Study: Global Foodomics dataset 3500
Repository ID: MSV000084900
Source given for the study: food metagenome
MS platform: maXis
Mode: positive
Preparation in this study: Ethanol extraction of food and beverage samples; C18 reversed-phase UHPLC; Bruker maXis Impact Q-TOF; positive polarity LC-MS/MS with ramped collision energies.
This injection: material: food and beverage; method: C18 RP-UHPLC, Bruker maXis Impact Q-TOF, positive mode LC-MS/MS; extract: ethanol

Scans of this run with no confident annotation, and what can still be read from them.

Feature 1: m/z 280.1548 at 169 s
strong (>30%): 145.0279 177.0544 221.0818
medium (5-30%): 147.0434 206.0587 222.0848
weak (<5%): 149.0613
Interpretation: Losses from the precursor: C3H9N to 221.0818. Fragments: 177.0544 C10H9O3+, 147.0434 C9H7O2+, 145.0279 C9H5O2+. The ion is C15H22NO4+.

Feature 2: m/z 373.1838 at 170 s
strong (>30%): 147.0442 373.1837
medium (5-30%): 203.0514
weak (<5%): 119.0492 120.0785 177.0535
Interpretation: C16H30NaO8+; most likely C16H30O8 as [M+Na]+. No structure assigned. This scan alone may not settle the call. Estimated probability 0.90.

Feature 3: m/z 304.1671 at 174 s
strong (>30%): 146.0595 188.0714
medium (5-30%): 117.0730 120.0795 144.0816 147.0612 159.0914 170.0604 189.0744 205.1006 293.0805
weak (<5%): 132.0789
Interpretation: Tentatively tryptophylvaline, CC(C)C(NC(=O)C(N)Cc1c[nH]c2ccccc12)C(=O)O or a related isomer (C16H21N3O3, [M+H]+). Class: Carboxylic acids and derivatives. This scan alone may not settle the call. Estimated probability 0.62.
Possible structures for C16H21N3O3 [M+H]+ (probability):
  tryptophylvaline, CC(C)C(NC(=O)C(N)Cc1c[nH]c2ccccc12)C(=O)O 62%
  none of these 38%

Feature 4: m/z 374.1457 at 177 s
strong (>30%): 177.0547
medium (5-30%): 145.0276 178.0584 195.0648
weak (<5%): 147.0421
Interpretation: Tentatively COc1ccc(C=CC(=O)O)c(OC2OC(CO)C(O)C(O)C2O)c1 or a related isomer (C16H20O9, [M+NH4]+). This scan alone may not settle the call. Estimated probability 0.52.
Possible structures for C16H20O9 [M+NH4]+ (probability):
  COc1ccc(C=CC(=O)O)c(OC2OC(CO)C(O)C(O)C2O)c1 25%
  none of these 75%

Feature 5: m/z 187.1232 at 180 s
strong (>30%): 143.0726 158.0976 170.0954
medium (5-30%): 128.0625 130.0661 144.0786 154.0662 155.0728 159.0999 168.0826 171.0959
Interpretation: Losses from the precursor: NH3 to 170.0954. The ion is C12H15N2+. This ion alone may not settle the call.

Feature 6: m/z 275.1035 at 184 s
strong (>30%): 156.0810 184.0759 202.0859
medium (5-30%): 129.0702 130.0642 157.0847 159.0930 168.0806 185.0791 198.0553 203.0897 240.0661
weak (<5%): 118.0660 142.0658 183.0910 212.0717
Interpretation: Formula candidates: C14H15N2O4+ (score 0.86, explains 61%). The first would be C14H14N2O4 as [M+H]+. If C14H15N2O4+: main product ions: 202.0859 C12H12NO2+, 184.0759 C12H10NO+, 168.0806 C12H10N+, 156.0810 C11H10N+. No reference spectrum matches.

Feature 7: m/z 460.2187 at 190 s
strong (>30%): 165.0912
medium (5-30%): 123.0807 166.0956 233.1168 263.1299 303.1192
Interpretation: Fragment formulas: 165.0912 C10H13O2+, 123.0807 C8H11O+. Ion formula probably C21H34NO10+. Estimated probability 0.66.

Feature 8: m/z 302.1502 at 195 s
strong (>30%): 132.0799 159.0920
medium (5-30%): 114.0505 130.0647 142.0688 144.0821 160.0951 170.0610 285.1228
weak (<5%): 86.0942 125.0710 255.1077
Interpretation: Tentatively trp-pro, NC(Cc1c[nH]c2ccccc12)C(=O)N1CCCC1C(=O)O or a related isomer (C16H19N3O3, [M+H]+). Class: Carboxylic acids and derivatives. This scan alone may not settle the call. Estimated probability 0.61.
Possible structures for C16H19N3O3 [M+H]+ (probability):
  trp-pro, NC(Cc1c[nH]c2ccccc12)C(=O)N1CCCC1C(=O)O 61%
  none of these 39%

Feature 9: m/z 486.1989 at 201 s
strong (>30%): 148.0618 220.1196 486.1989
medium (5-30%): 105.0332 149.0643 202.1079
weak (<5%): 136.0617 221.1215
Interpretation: Ion formula probably C23H28N5O7+. Estimated probability 0.90.

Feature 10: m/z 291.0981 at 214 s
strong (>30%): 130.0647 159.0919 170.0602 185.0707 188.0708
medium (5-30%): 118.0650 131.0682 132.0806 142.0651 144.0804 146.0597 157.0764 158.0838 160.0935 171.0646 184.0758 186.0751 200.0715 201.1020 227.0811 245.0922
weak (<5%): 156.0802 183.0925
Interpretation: Losses from the precursor: CH2O2 to 245.0922, CH2O2 + H2O to 227.0811. [M+H]+ of C14H14N2O5; best candidate, uncertain: Malonyltryptophan, O=C(O)CC(=O)NC(Cc1c[nH]c2ccccc12)C(=O)O. Estimated probability 0.67.
Possible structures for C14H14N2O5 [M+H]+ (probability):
  Malonyltryptophan, O=C(O)CC(=O)NC(Cc1c[nH]c2ccccc12)C(=O)O 67%
  none of these 33%

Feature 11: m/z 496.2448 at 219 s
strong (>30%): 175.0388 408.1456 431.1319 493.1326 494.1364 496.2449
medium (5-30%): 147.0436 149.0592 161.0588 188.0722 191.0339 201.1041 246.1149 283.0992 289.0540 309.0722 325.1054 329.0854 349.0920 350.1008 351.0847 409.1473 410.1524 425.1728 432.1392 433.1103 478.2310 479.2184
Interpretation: Fragment formulas: 479.2184 C27H31N2O6+, 408.1456 C23H22NO6+, 175.0388 C10H7O3+, 149.0592 C9H9O2+. C27H34N3O6+; most likely C27H33N3O6 as [M+H]+. No structure assigned.

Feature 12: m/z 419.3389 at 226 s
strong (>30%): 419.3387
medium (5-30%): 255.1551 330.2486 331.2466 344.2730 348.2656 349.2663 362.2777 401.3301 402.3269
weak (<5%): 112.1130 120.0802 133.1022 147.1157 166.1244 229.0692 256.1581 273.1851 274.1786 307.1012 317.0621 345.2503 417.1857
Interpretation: Ion formula probably C24H43N4O2+. This scan alone may not settle the call.

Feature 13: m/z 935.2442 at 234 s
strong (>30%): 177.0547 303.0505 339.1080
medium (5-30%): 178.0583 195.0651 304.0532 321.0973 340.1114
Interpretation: Tentatively COc1cc(C=CC(=O)OCC2OC(OC3C(Oc4c(-c5ccc(O)c(O)c5)oc5cc(OC6OC(CO)C(O)C(O)C6O)cc(O)c5c4=O)OCC(O)C3O)C(O)C(O)C2O)ccc1O or a related isomer (C42H46O24, [M+H]+). Estimated probability 0.52.
Possible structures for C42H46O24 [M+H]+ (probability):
  COc1cc(C=CC(=O)OCC2OC(OC3C(Oc4c(-c5ccc(O)c(O)c5)oc5cc(OC6OC(CO)C(O)C(O)C6O)cc(O)c5c4=O)OCC(O)C3O)C(O)C(O)C2O)ccc1O 10%
  COc1cc(C=CC(=O)OCC2OC(Oc3c(-c4ccc(O)c(O)c4)oc4cc(OC5OC(CO)C(O)C(O)C5O)cc(O)c4c3=O)C(OC3OCC(O)C(O)C3O)C(O)C2O)ccc1O (in silico) 3%
  none of these 87%

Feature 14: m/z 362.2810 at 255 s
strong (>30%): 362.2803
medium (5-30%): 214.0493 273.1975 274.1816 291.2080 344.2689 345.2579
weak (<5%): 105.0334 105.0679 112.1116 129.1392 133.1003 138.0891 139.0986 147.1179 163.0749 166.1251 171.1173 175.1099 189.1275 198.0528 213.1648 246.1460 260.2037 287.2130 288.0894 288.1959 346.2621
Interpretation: Losses from the precursor: H2O to 344.2689. By mass alone: 171.1173 C13H15+, 129.1392 C7H17N2+, 112.1116 C7H14N+. Formula: undetermined. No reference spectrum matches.

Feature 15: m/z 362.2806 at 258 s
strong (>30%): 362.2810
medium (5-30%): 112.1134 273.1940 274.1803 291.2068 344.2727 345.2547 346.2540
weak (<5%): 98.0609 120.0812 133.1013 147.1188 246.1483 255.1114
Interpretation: Ion formula probably C21H36N3O2+. This scan alone may not settle the call. Estimated probability 0.88.

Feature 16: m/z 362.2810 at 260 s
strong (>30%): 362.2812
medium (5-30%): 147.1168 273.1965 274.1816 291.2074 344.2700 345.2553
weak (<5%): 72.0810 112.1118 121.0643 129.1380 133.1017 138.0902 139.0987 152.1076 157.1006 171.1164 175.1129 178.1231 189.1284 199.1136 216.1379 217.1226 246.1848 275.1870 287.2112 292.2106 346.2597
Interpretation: Losses from the precursor: H2O to 344.2700. Assigned ions: 344.2700 C21H34N3O+, 291.2074 C17H27N2O2+, 273.1965 C17H25N2O+. Ion formula probably C21H36N3O2+. Estimated probability 0.90.

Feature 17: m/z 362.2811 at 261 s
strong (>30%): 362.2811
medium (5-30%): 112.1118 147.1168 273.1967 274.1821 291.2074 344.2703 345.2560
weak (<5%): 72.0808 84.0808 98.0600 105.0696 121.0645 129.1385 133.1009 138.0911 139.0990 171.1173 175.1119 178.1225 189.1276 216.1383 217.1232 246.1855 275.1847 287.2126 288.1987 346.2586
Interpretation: Losses from the precursor: H2O to 344.2703. Peaks explained: 344.2703 C21H34N3O+, 273.1967 C17H25N2O+. Ion formula probably C21H36N3O2+. Estimated probability 0.90.

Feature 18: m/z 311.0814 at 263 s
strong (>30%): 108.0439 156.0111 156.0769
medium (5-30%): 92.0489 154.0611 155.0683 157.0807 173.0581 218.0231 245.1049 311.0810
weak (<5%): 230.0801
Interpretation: [M+H]+ of C12H14N4O4S, probably Sulfadimethoxine, COc1cc(NS(=O)(=O)c2ccc(N)cc2)nc(OC)n1. Class: Benzene and substituted derivatives. Estimated probability 0.79.
Possible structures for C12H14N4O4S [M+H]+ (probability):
  Sulfadimethoxine, COc1cc(NS(=O)(=O)c2ccc(N)cc2)nc(OC)n1 79%
  sulphamoprine, COc1cc(OC)nc(NS(=O)(=O)c2ccc(N)cc2)n1 9%
  Sulfadoxine, COc1ncnc(NS(=O)(=O)c2ccc(N)cc2)c1OC 5%
  none of these 7%

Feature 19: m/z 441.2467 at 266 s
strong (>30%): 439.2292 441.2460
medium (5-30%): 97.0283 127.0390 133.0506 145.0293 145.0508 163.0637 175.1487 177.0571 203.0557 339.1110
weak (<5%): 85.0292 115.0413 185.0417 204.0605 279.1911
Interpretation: The ion is C21H38NaO8+. This scan alone may not settle the call.
